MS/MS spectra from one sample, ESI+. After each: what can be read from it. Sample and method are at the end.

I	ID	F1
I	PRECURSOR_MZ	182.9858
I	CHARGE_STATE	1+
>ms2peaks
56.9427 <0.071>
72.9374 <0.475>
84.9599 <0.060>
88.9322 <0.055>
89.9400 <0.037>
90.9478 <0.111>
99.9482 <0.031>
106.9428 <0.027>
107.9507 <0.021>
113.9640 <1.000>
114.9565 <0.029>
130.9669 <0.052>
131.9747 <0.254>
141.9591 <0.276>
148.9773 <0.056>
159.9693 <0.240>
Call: Reads as inorganic or metal-containing ion. Estimated probability 0.80. Elutes at 8.3 min.

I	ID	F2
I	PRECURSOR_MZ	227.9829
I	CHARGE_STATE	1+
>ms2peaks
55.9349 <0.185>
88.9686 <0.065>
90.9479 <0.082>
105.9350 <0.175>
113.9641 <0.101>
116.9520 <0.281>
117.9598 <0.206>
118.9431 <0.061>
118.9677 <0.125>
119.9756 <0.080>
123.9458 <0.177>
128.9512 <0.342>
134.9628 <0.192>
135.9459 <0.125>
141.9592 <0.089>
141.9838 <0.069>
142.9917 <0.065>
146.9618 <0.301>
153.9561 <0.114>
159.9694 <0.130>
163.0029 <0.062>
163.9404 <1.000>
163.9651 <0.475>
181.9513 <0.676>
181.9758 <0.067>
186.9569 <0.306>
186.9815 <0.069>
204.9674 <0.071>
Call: Reads as inorganic or metal-containing ion. Estimated probability 0.80. Elutes at 8.3 min.

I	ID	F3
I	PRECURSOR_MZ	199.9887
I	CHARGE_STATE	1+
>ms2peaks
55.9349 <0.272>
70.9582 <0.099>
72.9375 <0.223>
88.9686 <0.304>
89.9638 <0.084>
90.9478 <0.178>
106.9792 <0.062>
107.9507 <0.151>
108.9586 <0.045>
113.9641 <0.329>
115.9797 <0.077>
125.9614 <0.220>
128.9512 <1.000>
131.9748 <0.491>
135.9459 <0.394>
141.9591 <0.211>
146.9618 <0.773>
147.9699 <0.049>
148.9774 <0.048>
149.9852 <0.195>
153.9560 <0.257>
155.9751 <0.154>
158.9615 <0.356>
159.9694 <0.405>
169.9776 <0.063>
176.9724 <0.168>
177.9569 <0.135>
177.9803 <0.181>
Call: Reads as inorganic or metal-containing ion. Estimated probability 0.80. Elutes at 8.3 min.

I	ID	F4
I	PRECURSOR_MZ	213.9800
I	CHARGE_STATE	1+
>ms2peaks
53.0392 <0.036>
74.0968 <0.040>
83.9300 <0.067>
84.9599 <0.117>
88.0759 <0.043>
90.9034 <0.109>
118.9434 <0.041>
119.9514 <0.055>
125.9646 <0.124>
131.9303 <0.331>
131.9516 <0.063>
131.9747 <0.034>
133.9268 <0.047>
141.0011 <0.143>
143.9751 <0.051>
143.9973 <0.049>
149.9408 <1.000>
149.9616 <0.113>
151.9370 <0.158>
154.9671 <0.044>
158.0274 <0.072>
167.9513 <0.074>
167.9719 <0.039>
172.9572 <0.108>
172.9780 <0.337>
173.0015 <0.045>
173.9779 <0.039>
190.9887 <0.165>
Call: Reads as inorganic or metal-containing ion. Estimated probability 0.80. Elutes at 8.4 min.

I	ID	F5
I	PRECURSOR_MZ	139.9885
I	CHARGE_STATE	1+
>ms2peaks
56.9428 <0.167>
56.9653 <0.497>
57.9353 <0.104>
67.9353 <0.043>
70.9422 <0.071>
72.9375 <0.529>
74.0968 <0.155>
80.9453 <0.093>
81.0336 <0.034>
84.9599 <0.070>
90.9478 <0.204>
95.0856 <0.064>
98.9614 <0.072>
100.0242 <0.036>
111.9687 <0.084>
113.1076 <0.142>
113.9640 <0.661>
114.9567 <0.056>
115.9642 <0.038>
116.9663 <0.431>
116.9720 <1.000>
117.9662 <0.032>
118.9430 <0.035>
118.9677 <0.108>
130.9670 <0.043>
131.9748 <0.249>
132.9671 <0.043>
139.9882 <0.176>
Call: Reads as inorganic or metal-containing ion. Estimated probability 0.80. Elutes at 8.4 min.

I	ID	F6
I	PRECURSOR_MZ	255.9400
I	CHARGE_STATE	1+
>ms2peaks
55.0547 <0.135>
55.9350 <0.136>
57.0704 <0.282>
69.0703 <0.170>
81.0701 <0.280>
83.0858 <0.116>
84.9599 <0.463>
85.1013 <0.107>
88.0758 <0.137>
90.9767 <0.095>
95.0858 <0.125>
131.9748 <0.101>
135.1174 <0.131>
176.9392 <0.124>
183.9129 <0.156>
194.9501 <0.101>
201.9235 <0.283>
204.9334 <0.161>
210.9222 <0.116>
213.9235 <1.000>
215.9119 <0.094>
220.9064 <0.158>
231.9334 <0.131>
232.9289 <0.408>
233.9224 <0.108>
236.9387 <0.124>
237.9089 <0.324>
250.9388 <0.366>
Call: Fragments with one fitting formula: 55.0547 C4H7+. No formula scored well. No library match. Elutes at 8.4 min.

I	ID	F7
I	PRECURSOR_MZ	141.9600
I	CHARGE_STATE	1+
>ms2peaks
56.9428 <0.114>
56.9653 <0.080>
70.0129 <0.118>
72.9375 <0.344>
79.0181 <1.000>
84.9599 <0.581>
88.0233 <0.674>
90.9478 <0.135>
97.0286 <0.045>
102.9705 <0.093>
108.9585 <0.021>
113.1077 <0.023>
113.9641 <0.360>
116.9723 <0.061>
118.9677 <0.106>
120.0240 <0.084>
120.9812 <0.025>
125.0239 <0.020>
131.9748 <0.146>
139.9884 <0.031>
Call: Reads as inorganic or metal-containing ion. Estimated probability 0.80. Elutes at 8.4 min.

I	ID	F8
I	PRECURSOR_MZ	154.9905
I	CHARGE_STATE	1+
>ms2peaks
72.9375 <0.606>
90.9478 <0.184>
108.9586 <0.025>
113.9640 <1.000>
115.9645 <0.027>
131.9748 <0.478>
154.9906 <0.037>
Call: Reads as inorganic or metal-containing ion. Estimated probability 0.80. Elutes at 8.4 min.

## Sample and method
Organism or sample type: Mus musculus
Acquired on: Q Exactive
Preparation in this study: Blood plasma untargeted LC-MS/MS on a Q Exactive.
Material: blood plasma
Time: 10 weeks
Data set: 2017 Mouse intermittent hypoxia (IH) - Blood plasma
